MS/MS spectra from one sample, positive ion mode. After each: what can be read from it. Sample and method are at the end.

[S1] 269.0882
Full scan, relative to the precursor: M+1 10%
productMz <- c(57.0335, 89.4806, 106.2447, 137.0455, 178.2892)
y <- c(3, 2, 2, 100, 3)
ion <- c(NA, NA, NA, "C5H5N4O+", NA)
ID: The ion is C10H13N4O5+. Estimated probability 1.00. RT 8.6 min. Energy setting: 35.
Possible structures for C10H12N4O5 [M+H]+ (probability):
  0.32 Inosine, O=c1nc[nH]c2c1ncn2C1OC(CO)C(O)C1O
  0.06 Allopurinol riboside, OCC1OC(n2ncc3c(O)ncnc32)C(O)C1O
  0.04 2-(6-hydroxypurin-9-yl)oxane-3,4,5-triol, Oc1ncnc2c1ncn2C1OCC(O)C(O)C1O
  0.58 not listed

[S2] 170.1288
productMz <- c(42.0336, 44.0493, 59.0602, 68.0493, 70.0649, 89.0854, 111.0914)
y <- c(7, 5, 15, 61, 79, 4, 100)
ion <- c("C2H4N+", "C2H6N+", "C2H7N2+", "C4H6N+", "C4H8N+", NA, "C6H11N2+ loss of C2H5NO")
ID: Likely formula C8H15N3O ([M+H]+, ion C8H16N3O+). Estimated probability 0.84. RT 8.3 min. Energy setting: 35.

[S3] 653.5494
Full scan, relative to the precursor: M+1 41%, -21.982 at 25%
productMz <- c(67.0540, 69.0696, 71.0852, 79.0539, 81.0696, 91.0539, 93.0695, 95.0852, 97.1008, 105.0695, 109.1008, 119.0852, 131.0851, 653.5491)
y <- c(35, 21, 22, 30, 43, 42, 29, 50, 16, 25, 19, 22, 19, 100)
ion <- c("C5H7+", "C5H9+", "C5H11+", "C6H7+", "C6H9+", "C7H7+", "C7H9+", "C7H11+", "C7H13+", "C8H9+", "C8H13+", "C9H11+", "C10H11+", "C43H73O4+ (precursor)")
ID: Likely formula C43H74O5 ([M+H-H2O]+, ion C43H73O4+). Likely class: Glycerolipids. Estimated probability 0.87. RT 8.5 min. Energy setting: 35.

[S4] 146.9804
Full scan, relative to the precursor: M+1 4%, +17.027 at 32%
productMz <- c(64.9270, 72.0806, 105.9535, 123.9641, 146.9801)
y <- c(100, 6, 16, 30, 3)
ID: Reads as inorganic or metal-containing ion. Estimated probability 0.80. RT 7.7 min. Energy setting: 35.

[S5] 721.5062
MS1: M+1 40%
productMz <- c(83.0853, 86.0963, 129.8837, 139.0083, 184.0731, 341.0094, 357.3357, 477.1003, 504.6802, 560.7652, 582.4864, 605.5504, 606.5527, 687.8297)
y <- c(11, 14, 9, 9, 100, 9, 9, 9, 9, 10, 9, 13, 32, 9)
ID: Low-mass fragments fit 86.0963 C5H12N+, 83.0853 C6H11+. RT 7.7 min. Energy setting: 35.

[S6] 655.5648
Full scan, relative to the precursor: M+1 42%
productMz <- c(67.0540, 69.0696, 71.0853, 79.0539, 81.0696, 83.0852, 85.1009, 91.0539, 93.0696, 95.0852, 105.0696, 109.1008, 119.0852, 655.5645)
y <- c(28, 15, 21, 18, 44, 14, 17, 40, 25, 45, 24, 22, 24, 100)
ion <- c("C5H7+", "C5H9+", "C5H11+", "C6H7+", "C6H9+", "C6H11+", "C6H13+", "C7H7+", "C7H9+", "C7H11+", "C8H9+", "C8H13+", "C9H11+", "C43H75O4+ (precursor)")
ID: Tentative composition C43H75O4+. RT 8.5 min. Energy setting: 35.

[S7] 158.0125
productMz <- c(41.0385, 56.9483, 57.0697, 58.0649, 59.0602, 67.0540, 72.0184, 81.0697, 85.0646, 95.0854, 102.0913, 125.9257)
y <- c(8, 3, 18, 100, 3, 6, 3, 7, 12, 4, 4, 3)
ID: Low-mass fragments fit 41.0385 C3H5+. The spectrum may be mixed. RT 7.7 min. Energy setting: 35.

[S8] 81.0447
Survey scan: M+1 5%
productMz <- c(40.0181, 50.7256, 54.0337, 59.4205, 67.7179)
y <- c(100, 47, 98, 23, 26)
ion <- c("C2H2N+ loss of C2H3N", NA, "C3H4N+ loss of HCN", NA, NA)
ID: The ion is C4H5N2+. Estimated probability 0.99. RT 8.5 min. Energy setting: 35.

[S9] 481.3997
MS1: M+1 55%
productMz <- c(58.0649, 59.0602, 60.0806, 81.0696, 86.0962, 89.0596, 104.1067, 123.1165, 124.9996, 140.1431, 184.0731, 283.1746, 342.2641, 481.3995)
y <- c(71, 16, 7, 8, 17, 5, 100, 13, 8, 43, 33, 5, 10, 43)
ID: Formula candidates: C28H53N2O4+ 0.82. If C28H53N2O4+: peaks explained: 342.2641 C19H36NO4+, 140.1431 C9H18N+, 123.1165 C9H15+, 104.1067 C5H14NO+, 86.0962 C5H12N+, 81.0696 C6H9+, 60.0806 C3H10N+, 59.0602 C2H7N2+, 58.0649 C3H8N+. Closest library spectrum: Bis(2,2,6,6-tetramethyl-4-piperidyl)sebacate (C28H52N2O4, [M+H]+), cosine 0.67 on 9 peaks; too weak to name it. RT 8.4 min. Energy setting: 35.

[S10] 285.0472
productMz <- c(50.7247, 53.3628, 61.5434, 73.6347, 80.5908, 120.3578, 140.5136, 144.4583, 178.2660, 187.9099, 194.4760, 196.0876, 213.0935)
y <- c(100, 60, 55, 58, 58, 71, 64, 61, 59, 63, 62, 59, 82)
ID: Tentative composition C10H13N4O2S2+. A better scan would help confirm this. Much of the strong signal is not assigned to this ion. RT 8.6 min. Energy setting: 35.

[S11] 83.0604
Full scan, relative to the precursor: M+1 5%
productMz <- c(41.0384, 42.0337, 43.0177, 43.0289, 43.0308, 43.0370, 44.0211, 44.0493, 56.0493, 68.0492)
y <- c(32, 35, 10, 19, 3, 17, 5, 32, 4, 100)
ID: The ion is C4H7N2+. RT 8.6 min. Energy setting: 35.

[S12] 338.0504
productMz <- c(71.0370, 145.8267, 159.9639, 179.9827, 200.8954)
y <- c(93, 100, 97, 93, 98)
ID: Reads as inorganic or metal-containing ion. Estimated probability 0.65. RT 8.6 min. Energy setting: 35.

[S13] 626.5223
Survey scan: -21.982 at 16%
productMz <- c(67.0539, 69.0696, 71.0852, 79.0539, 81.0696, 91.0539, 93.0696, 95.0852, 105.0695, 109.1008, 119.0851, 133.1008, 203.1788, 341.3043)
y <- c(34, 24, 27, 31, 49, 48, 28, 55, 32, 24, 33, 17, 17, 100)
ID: Tentative composition C41H69O4+. RT 8.5 min. Energy setting: 35.

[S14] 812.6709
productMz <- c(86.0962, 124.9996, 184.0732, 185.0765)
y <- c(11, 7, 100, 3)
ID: Probably SM 42:3;O2, C47H91N2O6P, as [M+H]+. What was isolated is the M+1 isotope of that ion. Estimated probability 0.72. RT 8.0 min. Energy setting: 35.

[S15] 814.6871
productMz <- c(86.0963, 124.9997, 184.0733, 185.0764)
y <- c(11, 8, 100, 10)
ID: Lipid SM 42:2;O2 (C47H93N2O6P, [M+H]+); chains and positions are not fixed. What was isolated is the M+1 isotope of that ion. Estimated probability 0.93. RT 7.9 min. Energy setting: 35.

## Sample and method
Species: Homo sapiens
Instrument: Thermo Orbitrap Fusion Lumos Tribrid
Method: HILIC positive mode
Treatment: rapamycin (mTOR inhibitor)
Material: CAR-T cells
Health: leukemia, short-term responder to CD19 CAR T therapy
Run details: outcome: Short term responders
Study: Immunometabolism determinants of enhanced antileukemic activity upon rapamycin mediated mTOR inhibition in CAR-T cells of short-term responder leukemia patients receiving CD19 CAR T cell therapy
